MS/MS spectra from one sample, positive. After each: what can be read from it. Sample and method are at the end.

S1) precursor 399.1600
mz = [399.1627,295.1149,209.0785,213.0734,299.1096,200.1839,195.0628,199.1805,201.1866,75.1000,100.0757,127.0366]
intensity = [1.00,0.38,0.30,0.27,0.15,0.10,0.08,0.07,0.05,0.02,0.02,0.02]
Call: Tentative composition C17H28NaO9+. Retention time: 7.5 min.
Assigned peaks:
- 399.1627 C17H28NaO9+ (precursor)
- 299.1096 C12H20NaO7+
- 295.1149 C13H20NaO6+
- 213.0734 C8H14NaO5+
- 209.0785 C9H14NaO4+
- 195.0628 C8H12NaO4+
- 127.0366 C4H8NaO3+

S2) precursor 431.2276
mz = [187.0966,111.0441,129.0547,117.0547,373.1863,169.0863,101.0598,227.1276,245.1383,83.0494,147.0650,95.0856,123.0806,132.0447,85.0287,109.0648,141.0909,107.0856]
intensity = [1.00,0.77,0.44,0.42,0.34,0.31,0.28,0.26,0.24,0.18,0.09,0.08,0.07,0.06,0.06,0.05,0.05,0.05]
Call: C21H35O9+; most likely C21H34O9 as [M+H]+. No structure assigned. Retention time: 7.4 min.
Assigned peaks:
- 373.1863 C18H29O8+
- 245.1383 C12H21O5+
- 227.1276 C12H19O4+
- 187.0966 C9H15O4+
- 169.0863 C9H13O3+
- 147.0650 C6H11O4+
- 141.0909 C8H13O2+
- 129.0547 C6H9O3+
- 123.0806 C8H11O+
- 117.0547 C5H9O3+
- 111.0441 C6H7O2+
- 109.0648 C7H9O+
- 107.0856 C8H11+
- 101.0598 C5H9O2+
- 95.0856 C7H11+
- 85.0287 C4H5O2+
- 83.0494 C5H7O+

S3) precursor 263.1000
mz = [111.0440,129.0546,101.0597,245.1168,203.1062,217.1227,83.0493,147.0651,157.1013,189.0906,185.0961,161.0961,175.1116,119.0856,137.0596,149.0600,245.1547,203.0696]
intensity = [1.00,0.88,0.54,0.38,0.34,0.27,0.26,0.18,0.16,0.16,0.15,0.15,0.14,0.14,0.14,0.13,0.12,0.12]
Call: Fragments with one fitting formula: 147.0651 C6H11O4+, 129.0546 C6H9O3+, 111.0440 C6H7O2+, 101.0597 C5H9O2+, 83.0493 C5H7O+. Retention time: 7.4 min.

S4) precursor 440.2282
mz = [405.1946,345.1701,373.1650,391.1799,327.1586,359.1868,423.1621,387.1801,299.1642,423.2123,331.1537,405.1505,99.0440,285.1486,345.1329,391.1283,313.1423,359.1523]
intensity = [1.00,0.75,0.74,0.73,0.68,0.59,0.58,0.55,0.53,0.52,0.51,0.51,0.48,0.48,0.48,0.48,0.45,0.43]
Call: C22H34NO8+; most likely C22H30O8 as [M+NH4]+. No structure assigned. Retention time: 7.5 min.
Assigned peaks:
- 387.1801 C22H27O6+
- 373.1650 C21H25O6+
- 345.1701 C20H25O5+
- 345.1329 C19H21O6+
- 331.1537 C19H23O5+
- 327.1586 C20H23O4+
- 299.1642 C19H23O3+
- 99.0440 C5H7O2+

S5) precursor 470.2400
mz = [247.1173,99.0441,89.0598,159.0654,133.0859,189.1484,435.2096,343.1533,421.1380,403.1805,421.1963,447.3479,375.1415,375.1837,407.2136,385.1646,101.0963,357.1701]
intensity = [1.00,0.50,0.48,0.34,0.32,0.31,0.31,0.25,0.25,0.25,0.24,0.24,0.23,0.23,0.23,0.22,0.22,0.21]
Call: C23H36NO9+; most likely C23H32O9 as [M+NH4]+. No structure assigned. This scan alone may not settle the call. Retention time: 7.5 min.
Assigned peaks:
- 385.1646 C22H25O6+
- 357.1701 C21H25O5+
- 343.1533 C20H23O5+
- 247.1173 C11H19O6+
- 189.1484 C10H21O3+
- 159.0654 C7H11O4+
- 133.0859 C6H13O3+
- 101.0963 C6H13O+
- 99.0441 C5H7O2+
- 89.0598 C4H9O2+

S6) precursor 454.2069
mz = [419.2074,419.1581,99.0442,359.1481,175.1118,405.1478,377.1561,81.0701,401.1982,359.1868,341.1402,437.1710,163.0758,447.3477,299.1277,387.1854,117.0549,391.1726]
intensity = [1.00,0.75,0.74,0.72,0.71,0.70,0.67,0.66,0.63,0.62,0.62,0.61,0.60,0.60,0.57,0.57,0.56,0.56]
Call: The ion is C22H32NO9+. This scan alone may not settle the call. Retention time: 7.4 min.
Assigned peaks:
- 359.1481 C20H23O6+
- 175.1118 C12H15O+
- 163.0758 C10H11O2+
- 117.0549 C5H9O3+
- 99.0442 C5H7O2+
- 81.0701 C6H9+

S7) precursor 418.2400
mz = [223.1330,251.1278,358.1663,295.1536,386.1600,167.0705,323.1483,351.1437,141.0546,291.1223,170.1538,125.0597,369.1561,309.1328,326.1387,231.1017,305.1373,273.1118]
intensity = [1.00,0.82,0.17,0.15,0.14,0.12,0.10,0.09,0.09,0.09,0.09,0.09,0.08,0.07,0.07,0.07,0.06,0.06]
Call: Fragments with one fitting formula: 170.1538 C10H20NO+, 167.0705 C9H11O3+, 141.0546 C7H9O3+, 125.0597 C7H9O2+. Retention time: 7.4 min.

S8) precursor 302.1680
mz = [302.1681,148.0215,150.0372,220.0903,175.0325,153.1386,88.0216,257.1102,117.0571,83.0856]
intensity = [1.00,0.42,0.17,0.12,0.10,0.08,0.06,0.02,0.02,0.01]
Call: Candidate ion formulas, none certain: C17H24N3S+, score 0.28. Retention time: 7.5 min.

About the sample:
Source given for the study: environmental samples
Mass spectrometer: Q Exactive
Material: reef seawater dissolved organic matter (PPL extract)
Setting: coral reef, Moorea
Extract: solid-phase extraction (PPL)
Title: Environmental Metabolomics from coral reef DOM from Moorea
Keywords: DOM, Coral Reef, Moorea, Diossolved Organic Matter, Environmental Metabolomics
